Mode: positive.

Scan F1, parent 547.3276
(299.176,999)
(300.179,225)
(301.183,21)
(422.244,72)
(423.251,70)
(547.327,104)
Likely formula C32H42N4O4 ([M+H]+, ion C32H43N4O4+). RT 5.1 min.
Peak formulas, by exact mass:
- 547.327: precursor
- 422.244: C25H32N3O3+
- 299.176: C18H23N2O2+

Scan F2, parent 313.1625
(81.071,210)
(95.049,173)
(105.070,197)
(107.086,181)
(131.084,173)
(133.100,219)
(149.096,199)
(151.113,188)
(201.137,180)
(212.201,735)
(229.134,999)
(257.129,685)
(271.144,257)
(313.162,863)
By mass alone: 107.086 C8H11+, 105.070 C8H9+, 81.071 C6H9+. RT 5.1 min.

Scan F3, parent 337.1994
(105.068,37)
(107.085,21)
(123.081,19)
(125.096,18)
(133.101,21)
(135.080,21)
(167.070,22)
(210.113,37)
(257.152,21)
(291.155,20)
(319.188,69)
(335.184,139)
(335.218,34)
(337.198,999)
Best ion formula, uncertain: C17H30NaO5+. A better scan would help confirm this. RT 5.1 min.
Peak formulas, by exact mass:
- 337.198: precursor
- 319.188: C17H28NaO4+ loss of H2O
- 135.080: C9H11O+
- 133.101: C10H13+
- 125.096: C8H13O+
- 123.081: C8H11O+
- 107.085: C8H11+

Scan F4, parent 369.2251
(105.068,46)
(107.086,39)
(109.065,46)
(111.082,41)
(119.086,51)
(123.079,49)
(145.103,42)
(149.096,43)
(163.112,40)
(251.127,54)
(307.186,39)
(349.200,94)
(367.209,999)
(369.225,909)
Best ion formula, uncertain: C18H34NaO6+. Another ion of the same compound would help confirm this. RT 5.1 min.

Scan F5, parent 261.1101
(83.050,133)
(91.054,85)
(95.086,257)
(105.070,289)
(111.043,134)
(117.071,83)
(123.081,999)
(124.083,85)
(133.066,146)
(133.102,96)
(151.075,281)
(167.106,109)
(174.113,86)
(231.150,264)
Best ion formula, uncertain: C13H18NaO4+. RT 5.1 min.
Peak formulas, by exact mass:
- 167.106: C10H15O2+ loss of C3H3NaO2
- 133.102: C10H13+
- 123.081: C8H11O+
- 117.071: C9H9+
- 111.043: C4H8NaO2+
- 105.070: C8H9+
- 95.086: C7H11+
- 91.054: C7H7+

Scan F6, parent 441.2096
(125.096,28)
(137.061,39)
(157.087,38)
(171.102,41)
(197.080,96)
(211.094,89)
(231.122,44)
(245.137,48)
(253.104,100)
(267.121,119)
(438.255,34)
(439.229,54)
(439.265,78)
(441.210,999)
Best ion formula, uncertain: C20H34NaO9+. RT 5.2 min.
Peak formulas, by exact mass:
- 441.210: precursor
- 267.121: C12H20NaO5+
- 253.104: C11H18NaO5+
- 245.137: C10H22NaO5+
- 231.122: C11H19O5+
- 211.094: C9H16NaO4+
- 197.080: C8H14NaO4+
- 171.102: C9H15O3+
- 157.087: C8H13O3+
- 137.061: C8H9O2+
- 125.096: C8H13O+

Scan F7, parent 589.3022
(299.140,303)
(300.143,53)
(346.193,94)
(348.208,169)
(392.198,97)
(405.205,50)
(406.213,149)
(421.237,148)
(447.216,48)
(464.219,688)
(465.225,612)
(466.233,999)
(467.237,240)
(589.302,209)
Likely formula C33H40N4O6 ([M+H]+, ion C33H41N4O6+). RT 5.2 min.
Structure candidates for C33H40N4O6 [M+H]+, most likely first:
- CC=C1C(=CC2=NC(=Cc3[nH]c(CC4NC(=O)C(CC)=C4C)c(C)c3CCC(=O)O)C(CCC(=O)O)=C2C)NC(=O)C1C (in silico) (13%)
- none of these (87%)
Peak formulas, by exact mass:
- 466.233: C26H32N3O5+
- 465.225: C26H31N3O5+•
- 464.219: C26H30N3O5+
- 447.216: C28H31O5+
- 406.213: C24H28N3O3+
- 392.198: C23H26N3O3+
- 348.208: C22H26N3O+
- 346.193: C22H24N3O+
- 299.140: C17H19N2O3+

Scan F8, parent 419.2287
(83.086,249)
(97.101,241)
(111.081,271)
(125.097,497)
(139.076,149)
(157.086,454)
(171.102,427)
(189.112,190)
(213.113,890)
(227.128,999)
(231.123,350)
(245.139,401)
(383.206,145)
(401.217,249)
Best ion formula, uncertain: C20H35O9+. RT 5.2 min.
Peak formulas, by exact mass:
- 401.217: C20H33O8+ loss of H2O
- 383.206: C20H31O7+ loss of 2 H2O
- 245.139: C12H21O5+
- 231.123: C11H19O5+
- 227.128: C12H19O4+
- 213.113: C11H17O4+
- 189.112: C9H17O4+
- 171.102: C9H15O3+
- 157.086: C8H13O3+
- 139.076: C8H11O2+
- 125.097: C8H13O+
- 111.081: C7H11O+
- 97.101: C7H13+
- 83.086: C6H11+

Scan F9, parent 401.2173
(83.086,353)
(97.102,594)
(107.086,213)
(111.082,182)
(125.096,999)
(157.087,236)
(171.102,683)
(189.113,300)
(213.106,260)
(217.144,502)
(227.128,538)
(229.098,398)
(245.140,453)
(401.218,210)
Best ion formula, uncertain: C20H33O8+. RT 5.2 min.
Peak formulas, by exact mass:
- 401.218: precursor
- 245.140: C12H21O5+
- 227.128: C12H19O4+
- 217.144: C11H21O4+
- 189.113: C9H17O4+
- 171.102: C9H15O3+
- 157.087: C8H13O3+
- 125.096: C8H13O+
- 107.086: C8H11+
- 97.102: C7H13+
- 83.086: C6H11+

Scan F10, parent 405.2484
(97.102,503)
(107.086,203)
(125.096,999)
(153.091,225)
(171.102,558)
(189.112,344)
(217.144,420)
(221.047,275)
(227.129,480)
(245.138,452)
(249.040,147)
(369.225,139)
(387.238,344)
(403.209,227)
Best ion formula, uncertain: C20H37O8+. RT 5.3 min.
Peak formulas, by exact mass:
- 387.238: C20H35O7+ loss of H2O
- 245.138: C12H21O5+
- 227.129: C12H19O4+
- 217.144: C11H21O4+
- 189.112: C9H17O4+
- 171.102: C9H15O3+
- 153.091: C9H13O2+
- 125.096: C8H13O+
- 107.086: C8H11+
- 97.102: C7H13+

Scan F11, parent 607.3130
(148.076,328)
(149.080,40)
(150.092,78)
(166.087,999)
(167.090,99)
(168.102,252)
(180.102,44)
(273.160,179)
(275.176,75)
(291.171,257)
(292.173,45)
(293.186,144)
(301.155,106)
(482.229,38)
Likely formula C33H42N4O7 ([M+H]+, ion C33H43N4O7+). RT 5.3 min.
Peak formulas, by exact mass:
- 301.155: C17H21N2O3+
- 293.186: C16H25N2O3+
- 291.171: C16H23N2O3+
- 275.176: C16H23N2O2+
- 273.160: C16H21N2O2+
- 180.102: C10H14NO2+
- 168.102: C9H14NO2+
- 166.087: C9H12NO2+
- 150.092: C9H12NO+
- 148.076: C9H10NO+

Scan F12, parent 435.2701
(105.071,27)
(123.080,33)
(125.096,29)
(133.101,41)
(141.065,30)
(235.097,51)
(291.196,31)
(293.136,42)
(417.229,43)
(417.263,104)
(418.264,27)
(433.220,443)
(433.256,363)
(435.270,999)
By mass alone: 133.101 C10H13+. RT 5.3 min.

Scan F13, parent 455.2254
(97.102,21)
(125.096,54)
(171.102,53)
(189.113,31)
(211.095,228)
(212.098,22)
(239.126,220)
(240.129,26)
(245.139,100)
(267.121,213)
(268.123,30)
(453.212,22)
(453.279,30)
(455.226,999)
Best ion formula, uncertain: C21H36NaO9+. RT 5.4 min.
Peak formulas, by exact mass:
- 455.226: precursor
- 267.121: C12H20NaO5+
- 245.139: C12H21O5+
- 239.126: C11H20NaO4+
- 211.095: C9H16NaO4+
- 189.113: C9H17O4+
- 171.102: C9H15O3+
- 125.096: C8H13O+
- 97.102: C7H13+

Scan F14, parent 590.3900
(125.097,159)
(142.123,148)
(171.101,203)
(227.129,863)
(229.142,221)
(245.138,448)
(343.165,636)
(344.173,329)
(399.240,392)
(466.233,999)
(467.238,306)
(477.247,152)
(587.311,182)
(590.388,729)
By mass alone: 142.123 C8H16NO+. RT 5.4 min.

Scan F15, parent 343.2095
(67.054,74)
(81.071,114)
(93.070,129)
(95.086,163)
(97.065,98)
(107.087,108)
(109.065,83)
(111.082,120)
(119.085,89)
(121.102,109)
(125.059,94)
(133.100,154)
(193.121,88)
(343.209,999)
By mass alone: 119.085 C9H11+, 109.065 C7H9O+, 97.065 C6H9O+, 95.086 C7H11+, 93.070 C7H9+, 67.054 C5H7+. RT 5.5 min.

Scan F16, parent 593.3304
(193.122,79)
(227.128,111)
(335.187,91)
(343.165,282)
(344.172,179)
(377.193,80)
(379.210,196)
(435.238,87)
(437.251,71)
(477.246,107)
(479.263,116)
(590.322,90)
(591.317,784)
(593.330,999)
Best ion formula, uncertain: C30H50NaO10+. A better scan would help confirm this. RT 5.5 min.

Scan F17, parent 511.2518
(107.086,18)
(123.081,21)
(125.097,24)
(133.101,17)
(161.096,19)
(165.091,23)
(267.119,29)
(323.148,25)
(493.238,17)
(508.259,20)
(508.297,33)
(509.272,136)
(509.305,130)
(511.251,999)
Best ion formula, uncertain: C24H40NaO10+. A better scan would help confirm this. RT 5.5 min.

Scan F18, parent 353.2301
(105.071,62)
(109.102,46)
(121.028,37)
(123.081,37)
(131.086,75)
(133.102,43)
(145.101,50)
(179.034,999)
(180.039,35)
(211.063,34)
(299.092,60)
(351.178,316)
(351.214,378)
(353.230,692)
Best ion formula, uncertain: C18H34NaO5+. A better scan would help confirm this. RT 5.5 min.

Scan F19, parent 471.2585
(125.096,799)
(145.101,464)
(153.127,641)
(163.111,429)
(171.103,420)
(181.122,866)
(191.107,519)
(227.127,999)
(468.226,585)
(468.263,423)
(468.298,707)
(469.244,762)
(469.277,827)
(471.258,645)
Best ion formula, uncertain: C24H39O9+. RT 5.5 min.

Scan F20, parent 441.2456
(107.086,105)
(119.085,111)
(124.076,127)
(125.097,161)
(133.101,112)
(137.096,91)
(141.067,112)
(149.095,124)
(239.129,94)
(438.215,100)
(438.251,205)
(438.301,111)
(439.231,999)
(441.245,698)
By mass alone: 133.101 C10H13+, 124.076 C7H10NO+, 119.085 C9H11+, 107.086 C8H11+. RT 5.5 min.

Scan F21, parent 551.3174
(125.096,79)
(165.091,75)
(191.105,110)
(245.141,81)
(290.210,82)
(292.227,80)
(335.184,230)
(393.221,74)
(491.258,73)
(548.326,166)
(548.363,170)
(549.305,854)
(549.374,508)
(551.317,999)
Unassigned. RT 5.6 min.

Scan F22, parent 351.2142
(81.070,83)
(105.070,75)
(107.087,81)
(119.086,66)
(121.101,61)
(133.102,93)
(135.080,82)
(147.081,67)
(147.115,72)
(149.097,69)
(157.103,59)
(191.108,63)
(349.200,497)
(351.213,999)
By mass alone: 121.101 C9H13+, 119.086 C9H11+, 105.070 C8H9+, 81.070 C6H9+. RT 5.6 min.

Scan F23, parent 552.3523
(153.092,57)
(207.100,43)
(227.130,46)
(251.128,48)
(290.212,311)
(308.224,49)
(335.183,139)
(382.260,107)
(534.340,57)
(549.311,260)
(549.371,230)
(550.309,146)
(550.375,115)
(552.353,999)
No annotation. RT 5.6 min.

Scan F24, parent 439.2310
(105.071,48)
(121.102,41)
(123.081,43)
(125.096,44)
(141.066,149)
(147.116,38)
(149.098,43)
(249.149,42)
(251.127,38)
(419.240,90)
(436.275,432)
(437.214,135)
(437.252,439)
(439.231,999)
Best ion formula, uncertain: C21H36NaO8+. RT 5.6 min.

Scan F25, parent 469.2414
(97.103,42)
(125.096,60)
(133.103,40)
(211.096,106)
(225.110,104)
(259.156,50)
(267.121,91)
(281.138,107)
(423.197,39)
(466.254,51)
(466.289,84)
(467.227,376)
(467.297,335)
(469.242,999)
Composition C22H38NaO9+; not identified further. RT 5.6 min.

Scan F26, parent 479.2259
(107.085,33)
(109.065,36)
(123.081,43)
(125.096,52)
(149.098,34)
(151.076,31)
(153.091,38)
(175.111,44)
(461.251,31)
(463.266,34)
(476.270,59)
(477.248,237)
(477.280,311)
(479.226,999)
By mass alone: 125.096 C8H13O+, 123.081 C8H11O+, 109.065 C7H9O+. RT 5.7 min.

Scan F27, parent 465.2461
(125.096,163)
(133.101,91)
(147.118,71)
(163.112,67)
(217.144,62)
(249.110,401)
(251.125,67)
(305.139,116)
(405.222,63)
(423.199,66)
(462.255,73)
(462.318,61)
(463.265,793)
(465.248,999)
By mass alone: 163.112 C11H15O+, 133.101 C10H13+. RT 5.7 min.

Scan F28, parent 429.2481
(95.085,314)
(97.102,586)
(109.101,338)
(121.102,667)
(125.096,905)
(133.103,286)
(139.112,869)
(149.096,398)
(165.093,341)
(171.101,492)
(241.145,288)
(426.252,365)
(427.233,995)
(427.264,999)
By mass alone: 149.096 C10H13O+, 139.112 C9H15O+, 125.096 C8H13O+, 121.102 C9H13+, 109.101 C8H13+, 95.085 C7H11+. RT 5.7 min.

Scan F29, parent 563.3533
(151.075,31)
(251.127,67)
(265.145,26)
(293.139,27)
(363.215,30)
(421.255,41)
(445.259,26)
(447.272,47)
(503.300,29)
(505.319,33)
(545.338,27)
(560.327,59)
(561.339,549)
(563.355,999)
Best ion formula, uncertain: C30H52NaO8+. A better scan would help confirm this. RT 5.7 min.

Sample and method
Species: Homo sapiens
MS platform: maXis
Study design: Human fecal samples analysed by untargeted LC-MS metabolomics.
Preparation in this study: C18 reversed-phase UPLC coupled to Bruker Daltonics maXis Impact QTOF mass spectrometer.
Method: C18 reversed-phase UPLC, Bruker maXis Impact QTOF
Material: feces
Data set: ONR - Human- QTOF
Repository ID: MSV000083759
